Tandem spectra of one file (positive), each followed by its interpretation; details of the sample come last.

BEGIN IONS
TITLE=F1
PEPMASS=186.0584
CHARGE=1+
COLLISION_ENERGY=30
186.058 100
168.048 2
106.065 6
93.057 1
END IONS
Precursor loses H2O to 168.048. Best ion formula, uncertain: C8H12NO2S+. This spectrum alone may not be enough to confirm it. Confidence 0.74. Retention 4.8 min.

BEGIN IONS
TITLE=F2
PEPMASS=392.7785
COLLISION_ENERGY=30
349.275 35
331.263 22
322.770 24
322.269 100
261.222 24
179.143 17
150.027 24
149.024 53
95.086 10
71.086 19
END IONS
Likely multiply charged ion. Another ion of the same compound would help confirm this. Confidence 0.90. Retention 4.8 min.

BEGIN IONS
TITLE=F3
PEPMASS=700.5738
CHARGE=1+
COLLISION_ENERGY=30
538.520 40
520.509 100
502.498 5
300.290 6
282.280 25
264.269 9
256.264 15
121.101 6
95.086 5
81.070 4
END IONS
Precursor loses C6H10O5 to 538.520, C6H12O6 to 520.509. A weak lead: HexCer 34:1;O2, C40H77NO8, [M+H]+. Confidence 0.55. Retention 4.8 min.

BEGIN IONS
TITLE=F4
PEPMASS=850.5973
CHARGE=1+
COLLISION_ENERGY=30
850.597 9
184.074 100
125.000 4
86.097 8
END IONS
Fragment formulas: 184.074 C5H15NO4P+, 125.000 C2H6O4P+, 86.097 C5H12N+. Likely formula C48H84NO9P ([M+H]+, ion C48H85NO9P+). Class: Glycerophospholipids. Confidence 0.89. Retention 4.9 min.

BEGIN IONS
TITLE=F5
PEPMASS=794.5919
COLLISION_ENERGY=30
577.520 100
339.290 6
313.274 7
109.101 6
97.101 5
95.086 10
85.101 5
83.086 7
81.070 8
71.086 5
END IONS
Best ion formula, uncertain: C42H85NO10P+. Retention 4.9 min.

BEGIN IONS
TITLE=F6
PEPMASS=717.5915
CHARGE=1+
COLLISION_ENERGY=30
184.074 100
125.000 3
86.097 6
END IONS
A weak lead: SM 35:1;O2, C40H82N2O6P, [M]+. Confidence 0.53. Retention 5.0 min.

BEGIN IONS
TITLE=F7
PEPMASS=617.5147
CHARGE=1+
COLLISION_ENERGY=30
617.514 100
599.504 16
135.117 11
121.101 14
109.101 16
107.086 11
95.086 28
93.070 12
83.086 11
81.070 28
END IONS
Precursor loses H2O to 599.504. Best ion formula, uncertain: C39H69O5+. Confidence 0.70. Retention 5.1 min.

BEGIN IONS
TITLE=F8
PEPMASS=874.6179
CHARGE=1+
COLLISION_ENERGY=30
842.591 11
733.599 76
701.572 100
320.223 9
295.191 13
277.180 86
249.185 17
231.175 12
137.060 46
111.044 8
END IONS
Precursor loses CH4O to 842.591, C2H8NO4P to 733.599. Peaks explained: 733.599 C45H81O7+, 701.572 C44H77O6+, 295.191 C17H27O4+, 277.180 C17H25O3+, 249.185 C16H25O2+, 137.060 C8H9O2+. Best ion formula, uncertain: C47H89NO11P+. Confidence 0.59. Retention 5.1 min.
Structure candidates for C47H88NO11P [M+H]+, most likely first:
- CCCCCCCCCCCCCCCCCCCCCCCC(=O)OCC(COP(=O)(O)OCCN)OC(=O)CC=CCC1C(O)CC(O)C1C=CC(O)CCCCC (0.27)
- CCCCCCCCCCCCCCCCCCCCCCCC(=O)OC(COC(=O)CC=CCC1C(O)CC(O)C1C=CC(O)CCCCC)COP(=O)(O)OCCN (0.15)
- CCCCCCCCCCCCCCCCCCCCCC(=O)OC(COC(=O)CCCCCCC1C(=O)CC(O)C1C=CC(O)CCCCC)COP(=O)(O)OCCN (0.06)
- CCCCCCCCCCCCCCCCCCCCCC(=O)OCC(COP(=O)(O)OCCN)OC(=O)CCCCCCC1C(=O)CC(O)C1C=CC(O)CCCCC (0.05)
- none of these (0.47)

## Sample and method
Organism: Arabidopsis thaliana
Instrument: Thermo Q Exactive HF hybrid Orbitrap
Sample: material: plant tissue; method: lipidomics, CSH C18, positive mode
Project: Arabidopsis Nit1 knockout metabolomics
Repository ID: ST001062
